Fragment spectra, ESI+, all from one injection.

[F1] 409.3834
95.085  6 = C7H11+
107.086  4 = C8H11+
109.102  5 = C8H13+
111.118  3 = C8H15+
121.101  3 = C9H13+
123.120  2
137.134  5
147.116  3 = C11H15+
159.119  8
163.148  6 = C12H19+
173.131  4 = C13H17+
175.146  4
177.163  8 = C13H21+
187.145  3
189.163  5 = C14H21+
191.178  5 = C14H23+
199.143  2
203.178  3 = C15H23+
215.180  3 = C16H23+ (C14H26 lost)
217.196  5 = C16H25+ (C14H24 lost)
229.196  4 = C17H25+ (C13H24 lost)
231.209  5 = C17H27+ (C13H22 lost)
243.206  3
257.227  4 = C19H29+ (C11H20 lost)
259.245  5
271.248  5
273.257  2 = C20H33+ (C10H16 lost)
285.256  4 = C21H33+ (C9H16 lost)
287.274  2 = C21H35+ (C9H14 lost)
299.271  3 = C22H35+ (C8H14 lost)
325.292  3
327.301  10
328.310  3
353.324  5
354.321  3
409.383  100 = C30H49+ precursor
What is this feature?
Composition C30H49+; not identified further. Estimated probability 0.99. Observed at 9.2 min.

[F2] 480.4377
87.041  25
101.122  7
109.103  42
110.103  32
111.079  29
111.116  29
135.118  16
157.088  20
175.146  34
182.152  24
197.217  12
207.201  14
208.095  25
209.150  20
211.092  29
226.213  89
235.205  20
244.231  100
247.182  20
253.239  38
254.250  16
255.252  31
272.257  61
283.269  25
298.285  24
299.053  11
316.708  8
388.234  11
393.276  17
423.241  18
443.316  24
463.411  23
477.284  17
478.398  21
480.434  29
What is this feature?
Ion formula probably C30H58NO3+. This scan alone may not settle the call. Much of the strong signal is not assigned to this ion. Observed at 9.3 min.

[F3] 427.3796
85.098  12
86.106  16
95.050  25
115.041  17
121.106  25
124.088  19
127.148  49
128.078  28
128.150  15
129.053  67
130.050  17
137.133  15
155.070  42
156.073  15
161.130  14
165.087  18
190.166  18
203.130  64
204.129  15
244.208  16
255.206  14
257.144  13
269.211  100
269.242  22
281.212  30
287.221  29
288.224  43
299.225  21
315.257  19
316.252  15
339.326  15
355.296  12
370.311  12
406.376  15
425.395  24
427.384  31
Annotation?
Ion formula probably C26H51O4+. This scan alone may not settle the call. Observed at 9.2 min.

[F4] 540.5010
85.100  10 = C6H13+
109.102  14 = C8H13+
124.078  12
149.129  12
193.121  13 = C12H17O2+
199.133  7 = C11H19O3+
203.132  8
225.193  8
233.223  14
238.256  23
250.254  100 = C17H32N+
251.253  49
268.266  10
269.264  11
275.201  9 = C18H27O2+
282.281  18
284.277  10
290.216  7
297.087  9
323.324  8
326.274  7
357.071  10
372.110  8
409.087  8
419.402  9
430.371  8
431.280  10
446.149  8
493.496  9
503.346  9
504.485  12
505.487  8
520.372  8
522.483  66 = C33H64NO3+ (H2O lost)
523.496  30
537.529  9
What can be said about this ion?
Composition C33H66NO4+; not identified further. This scan alone may not settle the call. Estimated probability 0.97. Observed at 9.3 min.

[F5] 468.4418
226.214  10
240.232  100 = C15H30NO+
241.234  17
244.224  4
258.243  26 = C15H32NO2+
259.246  5
268.266  8
468.442  9 = C29H58NO3+ precursor
Which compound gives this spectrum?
Ion formula probably C29H58NO3+. This scan alone may not settle the call. Estimated probability 0.88. Observed at 9.3 min.

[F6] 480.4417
99.043  7
109.105  5
113.060  5 = C6H9O2+
153.090  5 = C9H13O2+
165.090  5 = C10H13O2+
195.133  4
211.090  4
226.215  100 = C14H28NO+
227.217  23
228.214  4
231.128  5
244.228  38 = C14H30NO2+
245.232  10
254.250  20
255.248  9
272.263  5
379.205  6
461.300  4
463.167  4
463.415  5 = C30H55O3+ (NH3 lost)
480.441  6 = C30H58NO3+ precursor
What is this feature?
Ion formula probably C30H58NO3+. This scan alone may not settle the call. Estimated probability 0.82. Observed at 9.3 min.

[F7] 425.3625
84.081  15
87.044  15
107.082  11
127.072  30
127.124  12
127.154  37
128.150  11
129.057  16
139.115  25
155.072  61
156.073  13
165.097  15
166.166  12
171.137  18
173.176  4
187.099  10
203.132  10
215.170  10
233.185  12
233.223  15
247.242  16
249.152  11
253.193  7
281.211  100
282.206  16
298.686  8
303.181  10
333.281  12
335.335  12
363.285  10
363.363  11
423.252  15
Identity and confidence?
Small ions: 127.124 C7H15N2+, 87.044 C4H7O2+, 84.081 C5H10N+. No formula scored well. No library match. Observed at 9.3 min.

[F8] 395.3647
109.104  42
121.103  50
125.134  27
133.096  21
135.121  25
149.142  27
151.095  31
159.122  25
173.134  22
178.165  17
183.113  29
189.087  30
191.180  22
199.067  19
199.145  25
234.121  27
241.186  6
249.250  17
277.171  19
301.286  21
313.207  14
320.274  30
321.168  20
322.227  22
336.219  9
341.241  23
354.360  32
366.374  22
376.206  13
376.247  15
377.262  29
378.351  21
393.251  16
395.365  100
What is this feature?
Ion formula probably C29H47+. This scan alone may not settle the call. Much of the strong signal is not assigned to this ion. Observed at 9.2 min.

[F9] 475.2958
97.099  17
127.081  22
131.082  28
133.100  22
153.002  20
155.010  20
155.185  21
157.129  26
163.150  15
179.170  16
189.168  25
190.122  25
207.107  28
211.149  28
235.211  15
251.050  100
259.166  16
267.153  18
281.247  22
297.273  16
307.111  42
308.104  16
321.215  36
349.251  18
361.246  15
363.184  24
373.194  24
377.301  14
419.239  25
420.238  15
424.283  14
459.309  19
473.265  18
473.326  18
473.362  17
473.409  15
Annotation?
Ion formula probably C28H44O4P+. This scan alone may not settle the call. Much of the strong signal is not assigned to this ion. Observed at 9.1 min.

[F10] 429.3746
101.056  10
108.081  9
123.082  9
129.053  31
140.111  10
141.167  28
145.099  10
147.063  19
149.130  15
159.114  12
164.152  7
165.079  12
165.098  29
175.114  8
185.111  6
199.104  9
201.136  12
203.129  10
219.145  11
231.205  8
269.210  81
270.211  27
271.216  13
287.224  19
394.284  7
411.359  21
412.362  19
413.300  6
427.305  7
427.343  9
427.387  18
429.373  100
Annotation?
Ion formula probably C29H49O2+. This scan alone may not settle the call. Much of the strong signal is not assigned to this ion. Observed at 9.2 min.

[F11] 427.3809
85.101  18 = C6H13+
111.036  12
122.107  17
127.147  11 = C9H19+
129.054  60 = C6H9O3+
135.116  10 = C10H15+
137.135  10
147.066  39 = C6H11O4+
149.067  13
151.107  11
155.070  10 = C8H11O3+
156.070  11
162.135  10
163.110  10
165.097  19
175.151  11
177.164  12 = C13H21+
178.171  12
189.126  21 = C13H17O+
193.124  10
211.163  10
229.202  13
251.274  12 = C18H35+ (C8H16O4 lost)
258.242  9
269.212  100 = C16H29O3+ (C10H22O lost)
275.242  9
282.225  10
287.225  30
288.237  16
314.188  11
321.233  11
379.217  11
399.379  12
407.358  10
411.373  19
427.380  31 = C26H51O4+ precursor
What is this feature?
Ion formula probably C26H51O4+. This scan alone may not settle the call. Estimated probability 0.80. Observed at 9.1 min.
Chance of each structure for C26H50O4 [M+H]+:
- bis(8-methylnonyl) hexanedioate, CC(C)CCCCCCCOC(=O)CCCCC(=O)OCCCCCCCC(C)C 0.27
- didecyl hexanedioate, CCCCCCCCCCOC(=O)CCCCC(=O)OCCCCCCCCCC 0.08
- bis(2-methylnonan-2-yl) hexanedioate, CCCCCCCC(C)(C)OC(=O)CCCCC(=O)OC(C)(C)CCCCCCC 0.04
- other 0.61

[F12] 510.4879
90.028  7
124.087  9
138.071  7
142.940  25
154.094  9
177.171  13
211.102  6
228.241  6
235.164  10
236.237  41 = C16H30N+
237.237  14
250.254  8 = C17H32N+
251.255  8
252.260  6
253.229  9
256.249  6
257.219  7
259.217  9
264.268  100 = C18H34N+
266.275  7
270.246  32
271.243  10 = C20H31+
278.284  7 = C19H36N+
292.297  8 = C20H38N+
307.179  6
329.046  7
410.386  8
453.061  7
465.359  7
474.476  16
489.428  7
492.474  93 = C32H62NO2+ (H2O lost)
493.326  6
493.489  16
507.458  6
508.437  7
Which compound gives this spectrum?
Likely the lipid Cer 32:1;O2 (C32H63NO3, [M+H]+). Estimated probability 0.75. Observed at 9.3 min.

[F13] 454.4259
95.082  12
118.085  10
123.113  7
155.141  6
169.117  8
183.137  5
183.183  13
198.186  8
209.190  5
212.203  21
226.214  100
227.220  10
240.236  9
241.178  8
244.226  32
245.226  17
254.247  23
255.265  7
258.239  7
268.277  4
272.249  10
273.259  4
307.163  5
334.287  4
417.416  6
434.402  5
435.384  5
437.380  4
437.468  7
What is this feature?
Ion formula probably C28H56NO3+. Much of the strong signal is not assigned to this ion. Observed at 9.1 min.

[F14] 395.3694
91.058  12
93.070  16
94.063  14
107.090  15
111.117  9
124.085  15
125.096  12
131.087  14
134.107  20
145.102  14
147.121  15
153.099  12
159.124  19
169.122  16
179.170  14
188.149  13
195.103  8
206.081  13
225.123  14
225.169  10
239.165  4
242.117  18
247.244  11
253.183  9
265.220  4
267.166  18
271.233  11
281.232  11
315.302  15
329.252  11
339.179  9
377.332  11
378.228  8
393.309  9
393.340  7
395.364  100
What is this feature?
Ion formula probably C29H47+. This scan alone may not settle the call. Much of the strong signal is not assigned to this ion. Observed at 9.2 min.

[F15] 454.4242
93.069  8 = C7H9+
97.063  7
98.103  8
109.061  6
109.101  8 = C8H13+
118.088  10
119.037  10
122.103  9
151.121  9
191.149  11
200.135  10
212.200  15 = C13H26NO+
226.216  100 = C14H28NO+
227.209  9
230.210  8 = C13H28NO2+
231.217  7
240.232  30 = C15H30NO+
244.229  58
245.236  14
246.234  8
249.225  7
254.246  26 = C16H32NO+
255.213  12
256.232  6
258.121  6
258.251  21
265.146  7
268.268  7
272.265  17
299.315  7
331.272  7
351.180  9
355.074  6
358.342  12
395.408  9
452.483  24
Which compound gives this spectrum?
Ion formula probably C28H56NO3+. Estimated probability 0.87. Observed at 9.1 min.

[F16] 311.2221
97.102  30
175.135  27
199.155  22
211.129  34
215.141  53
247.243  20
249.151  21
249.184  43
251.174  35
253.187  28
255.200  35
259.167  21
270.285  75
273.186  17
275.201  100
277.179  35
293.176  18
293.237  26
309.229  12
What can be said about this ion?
Ion formula probably C18H31O4+. This scan alone may not settle the call. Observed at 9.2 min.

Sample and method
Organism: Homo sapiens
Acquired on: maXis
Preparation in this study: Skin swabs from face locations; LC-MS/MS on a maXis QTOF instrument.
Sample: treatment: Colgate facial cleanser; time: day 1, 8 hours after first use; material: facial skin swab
Study: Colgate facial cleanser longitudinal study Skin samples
Tags: Facial cleanser, skin, temporal
